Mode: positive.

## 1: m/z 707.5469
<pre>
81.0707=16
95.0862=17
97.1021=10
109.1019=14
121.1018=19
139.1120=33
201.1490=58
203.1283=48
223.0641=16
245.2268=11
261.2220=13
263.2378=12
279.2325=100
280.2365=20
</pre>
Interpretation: Formula candidates: C42H75O8+ (score 0.86, explains 90%). The first would be C42H74O8 as [M+H]+. Assuming C42H75O8+: assigned ions: 279.2325 C18H31O2+, 263.2378 C18H31O+, 261.2220 C18H29O+, 245.2268 C18H29+, 203.1283 C10H19O4+, 201.1490 C11H21O3+, 139.1120 C9H15O+, 121.1018 C9H13+, 109.1019 C8H13+, 97.1021 C7H13+, 95.0862 C7H11+, 81.0707 C6H9+. It comes off at 16.4 min.

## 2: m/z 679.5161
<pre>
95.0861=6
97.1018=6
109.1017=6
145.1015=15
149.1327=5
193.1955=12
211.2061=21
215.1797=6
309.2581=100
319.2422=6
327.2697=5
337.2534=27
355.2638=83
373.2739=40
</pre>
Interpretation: Formula candidates: C40H71O8+ (score 0.85, explains 94%). The first would be C40H70O8 as [M+H]+. Assuming C40H71O8+: fragment formulas: 373.2739 C24H37O3+, 355.2638 C24H35O2+, 337.2534 C24H33O+, 327.2697 C23H35O+, 319.2422 C24H31+, 309.2581 C23H33+, 215.1797 C16H23+, 211.2061 C14H27O+, 193.1955 C14H25+, 149.1327 C11H17+, 145.1015 C11H13+, 109.1017 C8H13+, 97.1018 C7H13+, 95.0861 C7H11+. It comes off at 15.5 min.

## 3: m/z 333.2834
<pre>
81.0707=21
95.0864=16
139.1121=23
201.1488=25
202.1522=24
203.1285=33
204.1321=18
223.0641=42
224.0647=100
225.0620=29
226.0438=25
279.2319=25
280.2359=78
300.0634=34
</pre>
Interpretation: Ion formula probably C18H38NO4+. The selected precursor is its M+1 isotope peak. It comes off at 16.4 min.

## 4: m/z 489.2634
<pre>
98.9848=33 H4O4P+
107.0863=5 C8H11+
133.1015=5 C10H13+
147.1171=5 C11H15+
149.0238=54 C8H5O3+
159.1171=12 C12H15+
167.0343=7 C8H7O4+
213.1656=5 C16H21+
245.1552=5 C16H21O2+
319.2432=6
337.2529=13 C17H38O4P+
355.2639=100
356.2674=7
373.2744=9
</pre>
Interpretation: Ion formula probably C24H42O8P+. It comes off at 17.0 min.
Structure candidates for C24H41O8P [M+H]+, most likely first: CC(CCC(=O)O)C1CCC2C3C(O)CC4CC(OP(=O)(O)O)CCC4(C)C3CC(O)C12C, p=0.24; CC(CCC(=O)O)C1CCC2C3C(CCC12C)C1(C)CCC(O)CC1CC3(O)OP(=O)(O)O, p=0.06; CC(CCC(=O)O)C1CCC2C3C(O)CC4CC(O)(OP(=O)(O)O)CCC4(C)C3CCC12C, p=0.05; not listed, p=0.65

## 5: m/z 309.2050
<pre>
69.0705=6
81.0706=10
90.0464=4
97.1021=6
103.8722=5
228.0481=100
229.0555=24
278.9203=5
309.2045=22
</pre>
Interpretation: Ion formula probably C18H29O4+. A better scan would help confirm this. Some main peaks are unassigned, so the spectrum may be mixed. It comes off at 19.5 min.

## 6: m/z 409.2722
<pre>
98.9848=100 H4O4P+
155.0472=16 C4H12O4P+
337.2533=6 C17H38O4P+ loss of C3H4O2
355.2644=26
356.2672=17
</pre>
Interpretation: Ion formula probably C20H42O6P+. It comes off at 17.2 min.

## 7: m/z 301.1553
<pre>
89.0604=13
109.1015=5 C8H13+
122.0605=13 C7H8NO+
133.0863=7
180.1024=100 C10H14NO2+
301.1550=5 precursor
</pre>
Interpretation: Likely formula C17H20N2O3 ([M+H]+, ion C17H21N2O3+). It comes off at 16.7 min.

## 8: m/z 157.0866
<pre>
55.0551=39 C4H7+
69.0708=100 C5H9+ loss of C3H4O3
81.0704=25 C6H9+ loss of C2H4O3
83.0863=25 C6H11+ loss of C2H2O3
93.0705=38 C7H9+ loss of CH2O2 + H2O
95.0862=31 C7H11+ loss of CH2O3
97.0652=64 C6H9O+ loss of C2H4O2
97.1017=40
111.0809=35 C7H11O+ loss of CH2O2
111.1175=24
121.1016=26
139.0755=32 C8H11O2+ loss of H2O
139.1121=42
157.0845=25
</pre>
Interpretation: Likely formula C8H12O3 ([M+H]+, ion C8H13O3+). It comes off at 17.9 min.

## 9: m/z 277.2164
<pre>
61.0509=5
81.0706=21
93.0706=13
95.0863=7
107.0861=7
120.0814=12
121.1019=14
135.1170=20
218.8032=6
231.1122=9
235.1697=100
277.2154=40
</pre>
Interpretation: Mass differences fit C3H6 to 235.1697. Formula candidates: C18H29O2+ (score 0.87, explains 74%). Assuming C18H29O2+: main product ions: 235.1697 C15H23O2+, 135.1170 C10H15+, 121.1019 C9H13+, 107.0861 C8H11+, 95.0863 C7H11+, 93.0706 C7H9+, 81.0706 C6H9+. It comes off at 18.1 min.

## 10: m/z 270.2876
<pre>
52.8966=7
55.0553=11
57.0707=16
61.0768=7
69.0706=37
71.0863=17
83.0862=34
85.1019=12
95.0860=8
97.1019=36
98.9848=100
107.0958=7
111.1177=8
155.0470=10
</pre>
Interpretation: Ion formula probably C18H37O+. The selected precursor is its M+1 isotope peak. It comes off at 19.0 min.

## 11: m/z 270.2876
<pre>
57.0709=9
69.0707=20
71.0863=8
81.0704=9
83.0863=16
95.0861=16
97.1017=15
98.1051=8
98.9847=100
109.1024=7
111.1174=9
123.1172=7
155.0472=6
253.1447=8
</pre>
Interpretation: Ion formula probably C18H37O+. The selected precursor is its M+1 isotope peak. It comes off at 18.6 min.

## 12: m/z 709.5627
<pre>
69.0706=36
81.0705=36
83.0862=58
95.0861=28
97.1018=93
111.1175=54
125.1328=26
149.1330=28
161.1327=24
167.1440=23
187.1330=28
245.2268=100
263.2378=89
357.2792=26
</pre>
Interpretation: Formula candidates: C42H77O8+ (score 0.82, explains 100%). The first would be C42H76O8 as [M+H]+. Assuming C42H77O8+: fragments: 357.2792 C24H37O2+, 263.2378 C18H31O+, 245.2268 C18H29+, 187.1330 C10H19O3+, 167.1440 C11H19O+, 161.1327 C12H17+, 149.1330 C11H17+, 125.1328 C9H17+, 111.1175 C8H15+, 97.1018 C7H13+, 95.0861 C7H11+, 83.0862 C6H11+, 81.0705 C6H9+, 69.0706 C5H9+. It comes off at 16.4 min.

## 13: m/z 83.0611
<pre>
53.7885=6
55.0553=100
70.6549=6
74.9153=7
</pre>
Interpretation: Likely formula C4H6N2 ([M+H]+, ion C4H7N2+). It comes off at 17.3 min.

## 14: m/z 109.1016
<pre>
55.0551=6 C4H7+ loss of C4H6
56.9879=5
67.0550=79 C5H7+ loss of C3H6
69.0704=5 C5H9+ loss of C3H4
79.0550=23 C6H7+ loss of C2H6
81.0342=100
81.0706=50 C6H9+ loss of C2H4
87.0048=13
97.0106=8
109.1019=83 precursor
</pre>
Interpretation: Ion formula C8H13+; adduct and structure open. It comes off at 17.2 min.

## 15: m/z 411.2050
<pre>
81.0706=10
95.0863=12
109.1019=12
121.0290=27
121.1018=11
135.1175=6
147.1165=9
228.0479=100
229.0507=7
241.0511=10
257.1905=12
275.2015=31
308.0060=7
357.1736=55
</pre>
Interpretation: Mass differences fit 3 H2O to 357.1736. Small ions: 135.1175 C10H15+, 121.1018 C9H13+, 109.1019 C8H13+, 95.0863 C7H11+, 81.0706 C6H9+. It comes off at 18.2 min.

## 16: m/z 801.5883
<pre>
135.1171=6 C10H15+
149.1327=5 C11H17+
161.1326=5 C12H17+
181.1222=5 C11H17O2+
195.1385=5 C12H19O2+
215.1795=8 C16H23+
221.1540=6 C14H21O2+
247.1697=6 C16H23O2+
275.2012=5 C18H27O2+
337.2520=6
339.2690=12 C24H35O+
355.2635=35 C24H35O2+
357.2793=100 C24H37O2+
373.2735=10 C24H37O3+
</pre>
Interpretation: Ion formula probably C48H81O9+. This ion alone may not settle the call. It comes off at 16.3 min.

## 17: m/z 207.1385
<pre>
81.0706=35 C6H9+
105.0705=10 C8H9+
107.0860=40 C8H11+
109.1018=25 C8H13+ loss of C5H6O2
119.0860=26 C9H11+ loss of C4H8O2
123.1171=26 C9H15+ loss of C4H4O2
133.1018=41 C10H13+ loss of C3H6O2
147.1169=44 C11H15+ loss of C2H4O2
149.0964=15 C10H13O+ loss of C3H6O
151.0753=11 C9H11O2+ loss of C4H8
161.0967=14 C11H13O+ loss of C2H6O
161.1328=12 C12H17+ loss of CH2O2
189.1644=100
207.1383=26 precursor
</pre>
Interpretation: Ion formula C13H19O2+; adduct and structure open. It comes off at 17.9 min.

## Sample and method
Sample origin: Mus musculus
Instrument: Q-Exactive
Study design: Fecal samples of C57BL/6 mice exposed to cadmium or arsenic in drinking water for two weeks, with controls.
Material: feces
Method: nanoLC Q-Exactive positive DDA
Medium: drinking water
Time: 2 weeks exposure
Strain: C57BL/6
Dataset: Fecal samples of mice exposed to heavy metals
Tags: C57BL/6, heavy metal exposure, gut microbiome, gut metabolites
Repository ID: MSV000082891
